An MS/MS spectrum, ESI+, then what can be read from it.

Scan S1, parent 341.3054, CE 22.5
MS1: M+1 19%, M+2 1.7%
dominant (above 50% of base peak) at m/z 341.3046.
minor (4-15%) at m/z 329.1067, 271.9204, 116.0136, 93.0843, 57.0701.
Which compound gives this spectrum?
The ion is C21H41O3+. This scan alone may not settle the call. Retention time: 676 s.

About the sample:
Source: Homo sapiens
MS platform: Thermo Q Exactive Orbitrap
Treatment: untreated control
Strain: HepG2
Method: Reversed phase; Acquity CSH C18 (100 x 2.1mm, 1.7um)
Time: 24 h
Material: HepG2 cells
Title: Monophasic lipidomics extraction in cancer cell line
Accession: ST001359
